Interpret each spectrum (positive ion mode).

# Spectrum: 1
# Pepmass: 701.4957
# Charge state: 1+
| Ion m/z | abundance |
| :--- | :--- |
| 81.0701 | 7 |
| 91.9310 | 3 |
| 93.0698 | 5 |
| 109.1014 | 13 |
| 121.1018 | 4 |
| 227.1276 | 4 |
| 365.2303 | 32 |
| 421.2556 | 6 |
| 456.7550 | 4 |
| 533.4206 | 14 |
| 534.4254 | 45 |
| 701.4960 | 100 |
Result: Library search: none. Tentative formulas, best first: C40H70NaO8+ 0.27. Small ions: 109.1014 C8H13+, 93.0698 C7H9+, 81.0701 C6H9+. Eluted at 367 s.

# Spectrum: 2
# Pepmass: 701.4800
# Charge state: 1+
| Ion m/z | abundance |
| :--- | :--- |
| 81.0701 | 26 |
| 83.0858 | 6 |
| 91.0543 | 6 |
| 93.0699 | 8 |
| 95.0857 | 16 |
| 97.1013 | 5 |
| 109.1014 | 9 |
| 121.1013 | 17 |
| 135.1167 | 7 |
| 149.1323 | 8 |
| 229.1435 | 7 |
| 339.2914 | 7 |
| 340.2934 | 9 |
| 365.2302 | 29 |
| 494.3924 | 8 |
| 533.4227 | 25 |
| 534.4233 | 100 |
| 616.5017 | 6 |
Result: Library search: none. No formula scored well. Small ions: 121.1013 C9H13+, 95.0857 C7H11+, 81.0701 C6H9+. Eluted at 367 s.

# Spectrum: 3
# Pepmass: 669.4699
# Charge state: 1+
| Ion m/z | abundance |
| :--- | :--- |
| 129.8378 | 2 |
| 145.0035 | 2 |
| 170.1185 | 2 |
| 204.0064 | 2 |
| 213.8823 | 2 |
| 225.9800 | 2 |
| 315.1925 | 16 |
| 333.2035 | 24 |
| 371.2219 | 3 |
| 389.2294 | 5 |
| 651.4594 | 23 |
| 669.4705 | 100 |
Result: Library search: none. No formula scored well. Precursor loses H2O to 651.4594. Small ions: 170.1185 C9H16NO2+. Eluted at 374 s.

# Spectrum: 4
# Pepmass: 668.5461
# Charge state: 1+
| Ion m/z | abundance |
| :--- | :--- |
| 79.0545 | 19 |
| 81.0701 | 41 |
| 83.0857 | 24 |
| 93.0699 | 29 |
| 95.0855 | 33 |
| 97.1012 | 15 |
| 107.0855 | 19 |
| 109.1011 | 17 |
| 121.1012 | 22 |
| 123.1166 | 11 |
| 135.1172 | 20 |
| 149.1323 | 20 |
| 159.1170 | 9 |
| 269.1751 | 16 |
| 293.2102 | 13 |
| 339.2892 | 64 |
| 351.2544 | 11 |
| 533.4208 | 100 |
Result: Best ion formula, uncertain: C39H74NO7+. (p = 0.85). Eluted at 378 s.

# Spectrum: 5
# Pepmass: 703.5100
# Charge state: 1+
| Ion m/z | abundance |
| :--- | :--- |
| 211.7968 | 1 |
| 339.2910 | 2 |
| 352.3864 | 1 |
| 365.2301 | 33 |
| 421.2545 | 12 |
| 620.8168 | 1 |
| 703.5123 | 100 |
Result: Best ion formula, uncertain: C38H73NO8P+. What was isolated is the M+1 isotope of that ion. Eluted at 379 s.

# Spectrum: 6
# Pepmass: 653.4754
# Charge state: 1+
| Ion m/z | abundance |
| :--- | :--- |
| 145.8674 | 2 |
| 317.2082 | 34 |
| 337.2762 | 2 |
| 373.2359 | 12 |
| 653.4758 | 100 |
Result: Best ion formula, uncertain: C39H66NaO6+. Eluted at 385 s.

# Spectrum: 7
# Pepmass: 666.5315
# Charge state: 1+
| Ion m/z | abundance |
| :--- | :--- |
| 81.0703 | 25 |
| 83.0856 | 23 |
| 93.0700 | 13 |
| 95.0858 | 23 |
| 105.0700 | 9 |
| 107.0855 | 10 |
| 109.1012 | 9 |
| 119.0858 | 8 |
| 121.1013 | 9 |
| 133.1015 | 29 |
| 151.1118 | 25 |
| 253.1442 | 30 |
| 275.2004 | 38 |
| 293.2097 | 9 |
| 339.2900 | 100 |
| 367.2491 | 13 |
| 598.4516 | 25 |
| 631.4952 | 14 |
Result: Best ion formula, uncertain: C39H72NO7+. Eluted at 390 s.

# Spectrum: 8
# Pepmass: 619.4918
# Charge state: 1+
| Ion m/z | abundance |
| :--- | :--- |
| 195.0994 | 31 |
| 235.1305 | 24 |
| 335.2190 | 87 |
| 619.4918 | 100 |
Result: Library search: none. Tentative formulas, best first: C36H68NaO6+ 0.14. Eluted at 397 s.

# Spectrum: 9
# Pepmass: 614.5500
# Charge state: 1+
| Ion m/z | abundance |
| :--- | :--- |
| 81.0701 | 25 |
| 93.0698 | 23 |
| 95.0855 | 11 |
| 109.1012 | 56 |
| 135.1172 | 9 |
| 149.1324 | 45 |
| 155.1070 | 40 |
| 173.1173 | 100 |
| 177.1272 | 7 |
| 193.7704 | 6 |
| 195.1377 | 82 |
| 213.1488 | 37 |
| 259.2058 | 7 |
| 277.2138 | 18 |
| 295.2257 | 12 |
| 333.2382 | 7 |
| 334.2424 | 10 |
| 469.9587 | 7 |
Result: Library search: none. Tentative formulas, best first: C40H72NO3+ 0.72. Small ions: 155.1070 C9H15O2+, 149.1324 C11H17+, 109.1012 C8H13+. Eluted at 398 s.

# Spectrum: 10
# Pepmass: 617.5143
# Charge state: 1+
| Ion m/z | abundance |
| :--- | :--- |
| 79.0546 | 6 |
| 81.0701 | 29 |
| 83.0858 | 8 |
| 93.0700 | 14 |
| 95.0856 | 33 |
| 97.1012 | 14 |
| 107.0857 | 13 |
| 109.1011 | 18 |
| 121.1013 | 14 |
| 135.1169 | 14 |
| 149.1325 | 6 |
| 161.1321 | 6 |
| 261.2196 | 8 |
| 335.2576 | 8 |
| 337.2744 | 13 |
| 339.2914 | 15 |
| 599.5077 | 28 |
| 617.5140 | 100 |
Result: Best ion formula, uncertain: C39H69O5+. (p = 0.70). Eluted at 400 s.

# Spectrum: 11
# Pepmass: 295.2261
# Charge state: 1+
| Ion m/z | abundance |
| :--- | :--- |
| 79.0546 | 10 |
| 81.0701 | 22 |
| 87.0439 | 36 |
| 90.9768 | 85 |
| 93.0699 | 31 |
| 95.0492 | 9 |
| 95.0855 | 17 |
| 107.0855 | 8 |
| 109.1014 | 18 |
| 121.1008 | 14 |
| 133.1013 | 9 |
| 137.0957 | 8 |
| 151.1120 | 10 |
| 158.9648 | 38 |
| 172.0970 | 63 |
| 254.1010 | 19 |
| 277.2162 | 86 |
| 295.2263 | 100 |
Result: Best ion formula, uncertain: C18H31O3+. (p = 0.76). Eluted at 404 s.

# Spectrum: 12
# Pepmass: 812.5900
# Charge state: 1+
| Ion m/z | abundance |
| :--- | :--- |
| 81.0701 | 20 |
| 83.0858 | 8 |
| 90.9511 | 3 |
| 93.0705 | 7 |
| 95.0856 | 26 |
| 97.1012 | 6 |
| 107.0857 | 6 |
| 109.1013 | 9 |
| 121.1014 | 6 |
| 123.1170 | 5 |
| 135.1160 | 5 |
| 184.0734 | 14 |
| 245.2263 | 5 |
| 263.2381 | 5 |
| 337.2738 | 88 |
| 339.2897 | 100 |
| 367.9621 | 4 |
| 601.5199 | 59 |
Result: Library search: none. No formula scored well. Small ions: 109.1013 C8H13+, 95.0856 C7H11+, 81.0701 C6H9+. Eluted at 414 s.

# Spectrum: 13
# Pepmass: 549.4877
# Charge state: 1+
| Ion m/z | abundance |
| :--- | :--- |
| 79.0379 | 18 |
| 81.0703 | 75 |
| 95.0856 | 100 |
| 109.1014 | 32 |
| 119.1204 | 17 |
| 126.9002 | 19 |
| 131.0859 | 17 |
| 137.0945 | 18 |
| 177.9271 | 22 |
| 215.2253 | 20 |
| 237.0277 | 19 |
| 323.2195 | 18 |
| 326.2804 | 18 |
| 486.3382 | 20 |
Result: Best ion formula, uncertain: C35H65O4+. (p = 0.51). Eluted at 430 s.

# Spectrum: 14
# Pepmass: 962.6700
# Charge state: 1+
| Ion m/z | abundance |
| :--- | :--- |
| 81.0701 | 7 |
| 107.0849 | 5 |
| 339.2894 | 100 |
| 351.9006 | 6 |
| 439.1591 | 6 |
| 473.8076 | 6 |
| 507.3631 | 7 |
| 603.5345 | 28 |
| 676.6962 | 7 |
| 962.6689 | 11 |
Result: C51H97NO13P+; most likely C51H93O13P as [M+NH4]+. No structure assigned. (p = 0.74). Eluted at 435 s.

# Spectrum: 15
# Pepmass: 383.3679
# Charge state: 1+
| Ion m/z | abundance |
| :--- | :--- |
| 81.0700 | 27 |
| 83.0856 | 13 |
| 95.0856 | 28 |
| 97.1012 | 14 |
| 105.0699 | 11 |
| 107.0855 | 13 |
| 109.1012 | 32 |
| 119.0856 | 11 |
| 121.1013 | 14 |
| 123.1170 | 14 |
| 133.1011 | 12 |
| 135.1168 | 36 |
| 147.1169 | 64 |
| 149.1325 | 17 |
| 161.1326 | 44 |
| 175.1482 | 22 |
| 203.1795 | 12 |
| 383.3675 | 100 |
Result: Ion formula C28H47+; adduct and structure open. (p = 1.00). Eluted at 461 s.
Possible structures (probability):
- Campesterol, CC(C)C(C)CCC(C)C1CCC2C3CC=C4CC(O)CCC4(C)C3CCC12C as [M+H-H2O]+ (30%)
- 6alpha-hydroxycampestanol, CC(C)C(C)CCC(C)C1CCC2C3CC(O)C4CC(O)CCC4(C)C3CCC12C as [M+H-2H2O]+ (4%)
- something else (66%)

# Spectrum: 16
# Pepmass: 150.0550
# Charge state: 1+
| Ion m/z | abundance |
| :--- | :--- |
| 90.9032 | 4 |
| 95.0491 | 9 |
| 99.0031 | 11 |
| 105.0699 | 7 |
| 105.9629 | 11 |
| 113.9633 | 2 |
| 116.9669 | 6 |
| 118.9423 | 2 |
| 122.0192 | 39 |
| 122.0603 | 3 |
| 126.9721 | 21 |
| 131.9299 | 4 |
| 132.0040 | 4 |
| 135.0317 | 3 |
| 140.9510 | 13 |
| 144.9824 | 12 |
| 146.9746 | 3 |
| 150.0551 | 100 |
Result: Best ion formula, uncertain: C8H8NO2+. Eluted at 483 s.

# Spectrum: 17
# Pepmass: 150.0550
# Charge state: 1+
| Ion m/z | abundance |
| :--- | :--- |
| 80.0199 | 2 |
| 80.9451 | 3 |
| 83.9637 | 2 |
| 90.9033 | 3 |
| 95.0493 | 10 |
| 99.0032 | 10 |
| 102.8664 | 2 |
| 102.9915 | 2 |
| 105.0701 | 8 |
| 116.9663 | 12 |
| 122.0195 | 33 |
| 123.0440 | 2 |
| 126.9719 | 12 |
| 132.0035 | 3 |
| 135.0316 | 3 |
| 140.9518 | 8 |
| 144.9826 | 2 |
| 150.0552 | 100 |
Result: Best ion formula, uncertain: C8H8NO2+. Eluted at 520 s.

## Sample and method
Sample origin: Zea mays, Bacillus subtilis
Mass spectrometer: Q-Exactive
Preparation in this study: Plant tissue extracts analysed by untargeted LC-MS/MS on a Q-Exactive.
Sample: time: time point T4; material: seed
Dataset: Corn Time Laps II
Repository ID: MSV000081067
